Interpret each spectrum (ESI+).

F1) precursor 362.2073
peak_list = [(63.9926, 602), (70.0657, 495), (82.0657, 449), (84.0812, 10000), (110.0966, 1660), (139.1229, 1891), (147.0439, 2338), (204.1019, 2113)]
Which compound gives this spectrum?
Low-mass fragments fit 139.1229 C8H15N2+, 110.0966 C7H12N+, 84.0812 C5H10N+. Formula: undetermined. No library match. RT = 1.7 min

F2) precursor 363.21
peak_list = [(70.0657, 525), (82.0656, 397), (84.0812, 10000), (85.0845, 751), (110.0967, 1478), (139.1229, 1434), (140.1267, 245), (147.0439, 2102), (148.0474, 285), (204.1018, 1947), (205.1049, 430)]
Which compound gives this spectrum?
Low-mass fragments fit 139.1229 C8H15N2+, 110.0967 C7H12N+, 84.0812 C5H10N+, 70.0657 C4H8N+. Formula: undetermined. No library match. RT = 1.7 min

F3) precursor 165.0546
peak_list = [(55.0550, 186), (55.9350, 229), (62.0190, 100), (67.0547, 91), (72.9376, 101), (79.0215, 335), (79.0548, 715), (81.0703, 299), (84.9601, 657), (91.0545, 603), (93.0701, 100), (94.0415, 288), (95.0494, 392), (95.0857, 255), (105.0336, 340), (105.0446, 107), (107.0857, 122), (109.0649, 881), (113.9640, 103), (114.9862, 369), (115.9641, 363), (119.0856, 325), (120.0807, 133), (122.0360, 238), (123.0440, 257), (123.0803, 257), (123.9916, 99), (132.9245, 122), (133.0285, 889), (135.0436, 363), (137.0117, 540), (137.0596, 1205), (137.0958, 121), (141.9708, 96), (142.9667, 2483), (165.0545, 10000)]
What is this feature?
Low-mass fragments fit 123.0440 C7H7O2+, 109.0649 C7H9O+, 95.0494 C6H7O+, 91.0545 C7H7+, 79.0548 C6H7+. Formula: undetermined. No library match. RT = 1.8 min

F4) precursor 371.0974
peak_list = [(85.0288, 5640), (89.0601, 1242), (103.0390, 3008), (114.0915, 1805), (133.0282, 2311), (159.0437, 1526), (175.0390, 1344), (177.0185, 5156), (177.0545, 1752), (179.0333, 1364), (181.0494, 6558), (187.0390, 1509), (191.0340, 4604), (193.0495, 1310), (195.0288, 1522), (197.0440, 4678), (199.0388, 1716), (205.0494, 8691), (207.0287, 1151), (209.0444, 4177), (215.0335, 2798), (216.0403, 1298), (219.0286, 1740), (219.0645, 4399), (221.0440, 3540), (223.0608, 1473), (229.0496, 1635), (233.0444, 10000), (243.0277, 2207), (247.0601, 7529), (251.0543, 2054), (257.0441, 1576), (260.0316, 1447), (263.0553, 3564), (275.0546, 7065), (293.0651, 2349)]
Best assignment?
Low-mass fragments fit 114.0915 C6H12NO+, 103.0390 C4H7O3+, 89.0601 C4H9O2+, 85.0288 C4H5O2+. Formula: undetermined. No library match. RT = 1.8 min

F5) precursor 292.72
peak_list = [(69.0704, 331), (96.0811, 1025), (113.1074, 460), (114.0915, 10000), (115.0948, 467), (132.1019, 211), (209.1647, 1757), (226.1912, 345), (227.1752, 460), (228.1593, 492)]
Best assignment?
Formula: undetermined. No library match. RT = 1.9 min

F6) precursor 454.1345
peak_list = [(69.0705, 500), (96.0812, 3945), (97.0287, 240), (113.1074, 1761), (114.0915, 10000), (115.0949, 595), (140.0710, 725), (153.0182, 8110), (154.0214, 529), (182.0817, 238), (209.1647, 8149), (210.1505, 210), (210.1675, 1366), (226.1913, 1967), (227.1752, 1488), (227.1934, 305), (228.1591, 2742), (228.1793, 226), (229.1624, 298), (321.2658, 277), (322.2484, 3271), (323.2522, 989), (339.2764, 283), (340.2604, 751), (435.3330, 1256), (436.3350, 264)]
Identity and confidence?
Low-mass fragments fit 140.0710 C7H10NO2+, 114.0915 C6H12NO+, 113.1074 C6H13N2+, 96.0812 C6H10N+, 69.0705 C5H9+. Formula: undetermined. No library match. RT = 1.9 min

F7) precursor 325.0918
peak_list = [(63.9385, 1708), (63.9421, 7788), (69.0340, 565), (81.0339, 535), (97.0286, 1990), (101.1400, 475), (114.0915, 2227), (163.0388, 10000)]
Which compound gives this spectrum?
Low-mass fragments fit 114.0915 C6H12NO+, 97.0286 C5H5O2+, 81.0339 C5H5O+, 69.0340 C4H5O+. Formula: undetermined. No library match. RT = 2.0 min

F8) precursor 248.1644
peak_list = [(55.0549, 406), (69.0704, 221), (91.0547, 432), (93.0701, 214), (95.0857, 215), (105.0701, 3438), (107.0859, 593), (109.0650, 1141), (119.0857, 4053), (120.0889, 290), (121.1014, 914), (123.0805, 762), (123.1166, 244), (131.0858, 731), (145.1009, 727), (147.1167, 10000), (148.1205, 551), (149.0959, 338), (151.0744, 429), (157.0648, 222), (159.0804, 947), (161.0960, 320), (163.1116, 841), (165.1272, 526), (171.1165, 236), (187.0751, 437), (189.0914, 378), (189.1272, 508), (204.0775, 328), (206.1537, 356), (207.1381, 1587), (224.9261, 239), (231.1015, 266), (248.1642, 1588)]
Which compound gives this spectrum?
Low-mass fragments fit 163.1116 C11H15O+, 131.0858 C10H11+, 123.0805 C8H11O+, 119.0857 C9H11+, 109.0650 C7H9O+, 107.0859 C8H11+, 105.0701 C8H9+. Formula: undetermined. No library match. RT = 2.1 min

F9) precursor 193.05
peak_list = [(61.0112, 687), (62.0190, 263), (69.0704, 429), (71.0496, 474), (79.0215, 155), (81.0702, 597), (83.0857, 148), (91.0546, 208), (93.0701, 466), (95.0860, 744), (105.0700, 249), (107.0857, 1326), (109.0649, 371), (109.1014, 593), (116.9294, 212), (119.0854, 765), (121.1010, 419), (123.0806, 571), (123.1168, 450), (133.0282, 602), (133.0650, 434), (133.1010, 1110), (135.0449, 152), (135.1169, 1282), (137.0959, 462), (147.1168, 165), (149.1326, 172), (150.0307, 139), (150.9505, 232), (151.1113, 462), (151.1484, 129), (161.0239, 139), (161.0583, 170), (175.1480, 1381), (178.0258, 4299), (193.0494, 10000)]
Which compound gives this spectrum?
Low-mass fragments fit 105.0700 C8H9+, 71.0496 C4H7O+. Formula: undetermined. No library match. RT = 2.1 min

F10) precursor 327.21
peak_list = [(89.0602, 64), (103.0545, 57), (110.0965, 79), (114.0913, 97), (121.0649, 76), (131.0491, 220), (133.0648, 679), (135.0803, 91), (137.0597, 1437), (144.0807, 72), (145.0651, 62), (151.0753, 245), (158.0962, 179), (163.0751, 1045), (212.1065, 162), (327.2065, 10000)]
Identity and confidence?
Low-mass fragments fit 135.0803 C9H11O+, 121.0649 C8H9O+, 114.0913 C6H12NO+, 110.0965 C7H12N+. Formula: undetermined. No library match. RT = 2.1 min

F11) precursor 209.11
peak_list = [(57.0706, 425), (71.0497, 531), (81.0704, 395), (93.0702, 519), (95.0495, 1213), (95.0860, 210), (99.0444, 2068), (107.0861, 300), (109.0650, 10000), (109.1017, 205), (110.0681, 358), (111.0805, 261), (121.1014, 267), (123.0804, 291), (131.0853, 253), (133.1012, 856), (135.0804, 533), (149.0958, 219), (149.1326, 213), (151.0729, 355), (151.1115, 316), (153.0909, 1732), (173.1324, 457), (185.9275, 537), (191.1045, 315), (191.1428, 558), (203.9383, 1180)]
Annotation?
Low-mass fragments fit 93.0702 C7H9+. Formula: undetermined. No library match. RT = 2.2 min

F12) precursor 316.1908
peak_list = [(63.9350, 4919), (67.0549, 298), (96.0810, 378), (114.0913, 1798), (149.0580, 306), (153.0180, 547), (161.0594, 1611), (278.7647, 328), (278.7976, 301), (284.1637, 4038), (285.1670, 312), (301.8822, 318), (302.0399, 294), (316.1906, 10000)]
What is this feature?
Low-mass fragments fit 114.0913 C6H12NO+, 96.0810 C6H10N+, 67.0549 C5H7+. Formula: undetermined. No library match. RT = 2.2 min

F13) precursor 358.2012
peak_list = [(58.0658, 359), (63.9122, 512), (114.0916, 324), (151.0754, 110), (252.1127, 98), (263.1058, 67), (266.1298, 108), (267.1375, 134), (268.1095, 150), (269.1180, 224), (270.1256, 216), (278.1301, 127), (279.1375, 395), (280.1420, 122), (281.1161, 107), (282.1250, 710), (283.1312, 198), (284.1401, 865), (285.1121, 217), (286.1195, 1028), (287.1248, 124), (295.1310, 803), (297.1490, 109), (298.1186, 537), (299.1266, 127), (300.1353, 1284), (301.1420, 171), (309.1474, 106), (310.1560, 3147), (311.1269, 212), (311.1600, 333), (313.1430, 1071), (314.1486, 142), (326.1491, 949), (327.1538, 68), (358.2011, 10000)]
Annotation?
Low-mass fragments fit 114.0916 C6H12NO+, 58.0658 C3H8N+. Formula: undetermined. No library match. RT = 2.5 min

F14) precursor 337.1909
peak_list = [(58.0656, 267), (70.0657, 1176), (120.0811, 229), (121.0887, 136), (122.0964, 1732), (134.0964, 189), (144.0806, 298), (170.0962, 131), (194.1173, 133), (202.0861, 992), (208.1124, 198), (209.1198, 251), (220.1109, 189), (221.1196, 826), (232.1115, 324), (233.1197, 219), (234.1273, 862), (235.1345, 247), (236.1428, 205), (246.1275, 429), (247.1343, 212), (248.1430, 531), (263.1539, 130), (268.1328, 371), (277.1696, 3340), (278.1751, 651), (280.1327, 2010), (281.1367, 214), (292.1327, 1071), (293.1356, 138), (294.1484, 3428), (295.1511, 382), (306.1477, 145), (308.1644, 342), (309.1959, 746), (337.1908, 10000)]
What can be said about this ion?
Low-mass fragments fit 144.0806 C10H10N+, 134.0964 C9H12N+, 122.0964 C8H12N+, 120.0811 C8H10N+, 70.0657 C4H8N+, 58.0656 C3H8N+. Formula: undetermined. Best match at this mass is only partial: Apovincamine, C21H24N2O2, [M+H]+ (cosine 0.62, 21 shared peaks). RT = 2.6 min

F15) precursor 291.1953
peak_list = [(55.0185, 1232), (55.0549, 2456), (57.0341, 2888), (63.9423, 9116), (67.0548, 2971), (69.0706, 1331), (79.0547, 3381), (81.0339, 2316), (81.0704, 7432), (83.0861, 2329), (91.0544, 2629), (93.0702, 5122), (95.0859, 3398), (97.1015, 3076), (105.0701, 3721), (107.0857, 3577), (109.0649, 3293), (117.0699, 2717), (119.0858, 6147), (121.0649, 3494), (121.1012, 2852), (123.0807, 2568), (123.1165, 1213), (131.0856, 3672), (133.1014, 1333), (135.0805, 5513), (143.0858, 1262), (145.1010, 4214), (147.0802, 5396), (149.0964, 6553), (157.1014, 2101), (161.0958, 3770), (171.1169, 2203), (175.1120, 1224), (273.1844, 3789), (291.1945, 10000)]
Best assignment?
Low-mass fragments fit 171.1169 C13H15+, 157.1014 C12H13+, 149.0964 C10H13O+, 143.0858 C11H11+, 135.0805 C9H11O+, 131.0856 C10H11+, 123.1165 C9H15+, 123.0807 C8H11O+, 121.0649 C8H9O+, 119.0858 C9H11+, 117.0699 C9H9+, 109.0649 C7H9O+, 107.0857 C8H11+, 105.0701 C8H9+, 97.1015 C7H13+, 95.0859 C7H11+, 93.0702 C7H9+, 91.0544 C7H7+, 83.0861 C6H11+, 81.0704 C6H9+, 81.0339 C5H5O+, 79.0547 C6H7+, 69.0706 C5H9+, 67.0548 C5H7+, 57.0341 C3H5O+, 55.0549 C4H7+, 55.0185 C3H3O+. Formula: undetermined. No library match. RT = 2.6 min

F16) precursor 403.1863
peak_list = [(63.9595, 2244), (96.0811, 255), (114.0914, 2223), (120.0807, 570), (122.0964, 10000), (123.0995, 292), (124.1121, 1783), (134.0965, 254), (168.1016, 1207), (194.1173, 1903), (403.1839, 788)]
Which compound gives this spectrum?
Low-mass fragments fit 124.1121 C8H14N+, 122.0964 C8H12N+, 120.0807 C8H10N+, 114.0914 C6H12NO+. Formula: undetermined. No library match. RT = 2.6 min

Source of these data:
Source: Euphorbiaceae
MS platform: Q-Exactive Plus
Preparation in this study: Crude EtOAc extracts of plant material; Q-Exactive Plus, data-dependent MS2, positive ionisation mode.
Setting: New Caledonia
Method: Q-Exactive Plus, ddMS2, positive mode
Extract: ethyl acetate
Material: plant crude extract
Dataset: New Caledonian Euphorbiaceae part1
Accession: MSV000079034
